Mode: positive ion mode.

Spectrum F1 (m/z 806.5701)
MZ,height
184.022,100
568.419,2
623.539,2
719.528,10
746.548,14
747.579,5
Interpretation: Best ion formula, uncertain: C46H81NO8P+. This scan alone may not settle the call. Elutes at 18.2 min.

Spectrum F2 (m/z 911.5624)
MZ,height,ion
264.997,2,
282.994,65,
627.417,3,
629.609,27,C39H81O5+
651.581,100,C39H81NaO3P+
669.654,6,
Interpretation: C47H85NaO13P+; most likely C47H85O13P as [M+Na]+. No structure assigned. This scan alone may not settle the call. Estimated probability 0.76. Elutes at 18.2 min.

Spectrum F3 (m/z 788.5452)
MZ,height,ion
95.086,6,C7H11+
109.102,7,C8H13+
146.982,33,
164.009,6,
184.074,35,C5H15NO4P+
263.238,6,C18H31O+
265.254,8,C18H33O+
339.289,8,C21H39O3+
341.308,6,
450.299,6,C22H45NO6P+
523.469,8,
545.456,22,C35H61O4+
603.536,100,C39H71O4+
647.497,22,
669.446,19,
671.458,6,
728.523,16,C40H75NO8P+ loss of C2H4O2
730.533,7,
Interpretation: C42H79NO10P+; most likely C42H78NO10P as [M+H]+. No structure assigned. Likely class: Glycerophospholipids. Estimated probability 0.99. Elutes at 18.3 min.

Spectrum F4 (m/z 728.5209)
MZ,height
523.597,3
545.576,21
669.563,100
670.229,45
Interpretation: Best ion formula, uncertain: C38H76NNaO8P+. This scan alone may not settle the call. Some main peaks are unassigned, so the spectrum may be mixed. Elutes at 18.3 min.

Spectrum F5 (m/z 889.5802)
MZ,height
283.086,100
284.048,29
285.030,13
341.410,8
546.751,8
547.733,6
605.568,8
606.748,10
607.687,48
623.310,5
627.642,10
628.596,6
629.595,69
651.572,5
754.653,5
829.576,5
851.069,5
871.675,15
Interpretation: Best ion formula, uncertain: C47H86O13P+. This scan alone may not settle the call. Elutes at 18.7 min.

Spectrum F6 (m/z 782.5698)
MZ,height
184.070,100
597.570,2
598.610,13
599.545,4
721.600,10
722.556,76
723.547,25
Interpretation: Best ion formula, uncertain: C44H81NO8P+. Elutes at 18.8 min.

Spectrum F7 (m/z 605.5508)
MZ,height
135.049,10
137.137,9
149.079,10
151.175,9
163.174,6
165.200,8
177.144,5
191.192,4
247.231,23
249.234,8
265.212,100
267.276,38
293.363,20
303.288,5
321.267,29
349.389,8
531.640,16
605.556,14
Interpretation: Best ion formula, uncertain: C39H73O4+. This scan alone may not settle the call. Some main peaks are unassigned, so the spectrum may be mixed. Elutes at 18.8 min.

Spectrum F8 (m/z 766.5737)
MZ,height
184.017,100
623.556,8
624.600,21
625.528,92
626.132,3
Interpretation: Best ion formula, uncertain: C44H81NO7P+. This scan alone may not settle the call. Elutes at 18.8 min.

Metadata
Organism or sample type: Homo sapiens
MS platform: LTQ Orbitrap Velos
Sample metadata: material: cells; strain: HEK293T; time: 48 h; treatment: viral protein ORF3a plasmid
Dataset: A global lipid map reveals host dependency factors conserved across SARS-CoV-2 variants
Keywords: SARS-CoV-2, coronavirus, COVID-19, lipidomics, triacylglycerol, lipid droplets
